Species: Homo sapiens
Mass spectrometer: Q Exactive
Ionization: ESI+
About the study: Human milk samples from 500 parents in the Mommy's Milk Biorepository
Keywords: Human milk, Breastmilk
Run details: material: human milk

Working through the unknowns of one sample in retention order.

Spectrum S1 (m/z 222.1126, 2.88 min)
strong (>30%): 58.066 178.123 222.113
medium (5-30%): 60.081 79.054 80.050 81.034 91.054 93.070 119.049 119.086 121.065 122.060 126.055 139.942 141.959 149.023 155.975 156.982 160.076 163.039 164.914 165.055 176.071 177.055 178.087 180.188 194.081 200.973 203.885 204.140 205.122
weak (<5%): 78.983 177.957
C12H16NO3+; most likely C12H15NO3 as [M+H]+. No structure assigned. (p = 0.84).
Fragment ions: 58.066 = C3H8N+ | 60.081 = C3H10N+ | 79.054 = C6H7+ | 80.050 = C5H6N+ | 81.034 = C5H5O+ | 91.054 = C7H7+ | 93.070 = C7H9+ | 119.049 = C8H7O+ | 119.086 = C9H11+ | 121.065 = C8H9O+ | 122.060 = C7H8NO+ | 126.055 = C6H8NO2+ | 149.023 = C8H5O3+ | 160.076 = C10H10NO+ | 163.039 = C9H7O3+ | 165.055 = C9H9O3+ | 176.071 = C10H10NO2+ | 177.055 = C10H9O3+ | 178.087 = C10H12NO2+ | 178.123 = C11H16NO+ | 194.081 = C10H12NO3+ | 222.113 = C12H16NO3+ precursor

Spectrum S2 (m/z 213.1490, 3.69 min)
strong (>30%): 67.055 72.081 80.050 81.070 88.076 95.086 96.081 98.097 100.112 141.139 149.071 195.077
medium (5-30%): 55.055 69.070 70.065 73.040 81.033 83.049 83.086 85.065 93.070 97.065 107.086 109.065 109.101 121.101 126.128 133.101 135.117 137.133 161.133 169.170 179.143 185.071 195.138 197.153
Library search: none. No confident formula. Mass differences fit H2O to 195.138. By mass alone: 161.133 C12H17+, 141.139 C8H17N2+, 137.133 C10H17+, 135.117 C10H15+, 121.101 C9H13+, 109.101 C8H13+, 109.065 C7H9O+, 107.086 C8H11+, 97.065 C6H9O+, 95.086 C7H11+, 93.070 C7H9+, 85.065 C5H9O+, 83.086 C6H11+, 83.049 C5H7O+, 81.070 C6H9+, 81.033 C5H5O+, 69.070 C5H9+, 67.055 C5H7+, 55.055 C4H7+.

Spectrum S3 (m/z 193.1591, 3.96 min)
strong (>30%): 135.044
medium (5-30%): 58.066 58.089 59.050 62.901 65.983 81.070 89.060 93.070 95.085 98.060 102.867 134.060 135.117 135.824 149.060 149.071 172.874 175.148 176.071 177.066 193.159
Ion formula C13H21O+; adduct and structure open. A better scan would help confirm this. Some main peaks are unassigned, so the spectrum may be mixed.

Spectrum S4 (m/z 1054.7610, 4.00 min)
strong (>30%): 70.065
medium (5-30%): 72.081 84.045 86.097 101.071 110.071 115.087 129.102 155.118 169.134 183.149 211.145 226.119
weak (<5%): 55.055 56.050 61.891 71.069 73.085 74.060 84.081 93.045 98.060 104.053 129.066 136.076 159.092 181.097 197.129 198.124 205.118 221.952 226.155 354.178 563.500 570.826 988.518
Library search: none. No confident formula. By mass alone: 169.134 C9H17N2O+, 155.118 C8H15N2O+, 129.102 C6H13N2O+, 115.087 C5H11N2O+, 110.071 C5H8N3+, 101.071 C4H9N2O+, 86.097 C5H12N+, 84.045 C4H6NO+, 72.081 C4H10N+, 70.065 C4H8N+.

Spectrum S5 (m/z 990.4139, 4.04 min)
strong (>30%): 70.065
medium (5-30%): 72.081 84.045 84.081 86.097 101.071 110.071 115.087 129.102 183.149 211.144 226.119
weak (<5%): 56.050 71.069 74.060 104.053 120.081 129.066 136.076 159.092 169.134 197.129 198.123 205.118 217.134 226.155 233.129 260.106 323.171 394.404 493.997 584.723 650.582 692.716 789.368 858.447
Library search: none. No confident formula. By mass alone: 129.102 C6H13N2O+, 115.087 C5H11N2O+, 110.071 C5H8N3+, 101.071 C4H9N2O+, 86.097 C5H12N+, 84.081 C5H10N+, 84.045 C4H6NO+, 72.081 C4H10N+, 70.065 C4H8N+.

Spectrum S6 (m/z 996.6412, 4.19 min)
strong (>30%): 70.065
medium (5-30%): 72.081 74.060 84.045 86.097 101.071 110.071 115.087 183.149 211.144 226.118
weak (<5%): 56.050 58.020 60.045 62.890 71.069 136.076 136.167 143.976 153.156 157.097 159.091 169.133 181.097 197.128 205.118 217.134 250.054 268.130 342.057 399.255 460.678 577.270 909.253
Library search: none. No confident formula. By mass alone: 115.087 C5H11N2O+, 110.071 C5H8N3+, 101.071 C4H9N2O+, 86.097 C5H12N+, 84.045 C4H6NO+, 74.060 C3H8NO+, 72.081 C4H10N+, 70.065 C4H8N+.

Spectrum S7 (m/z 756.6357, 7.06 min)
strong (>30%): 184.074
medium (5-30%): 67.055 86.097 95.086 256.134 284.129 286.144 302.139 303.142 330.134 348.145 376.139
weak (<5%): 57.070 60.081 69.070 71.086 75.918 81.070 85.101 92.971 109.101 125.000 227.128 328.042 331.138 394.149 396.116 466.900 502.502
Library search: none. No confident formula. By mass alone: 95.086 C7H11+, 86.097 C5H12N+, 67.055 C5H7+.

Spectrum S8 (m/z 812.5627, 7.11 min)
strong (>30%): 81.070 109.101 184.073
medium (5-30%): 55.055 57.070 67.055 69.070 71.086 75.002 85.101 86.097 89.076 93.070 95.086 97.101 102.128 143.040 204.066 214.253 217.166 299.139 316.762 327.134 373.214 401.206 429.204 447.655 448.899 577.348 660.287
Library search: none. No confident formula. By mass alone: 109.101 C8H13+, 102.128 C6H16N+, 97.101 C7H13+, 95.086 C7H11+, 93.070 C7H9+, 86.097 C5H12N+, 85.101 C6H13+, 81.070 C6H9+, 71.086 C5H11+, 69.070 C5H9+, 67.055 C5H7+, 57.070 C4H9+, 55.055 C4H7+.
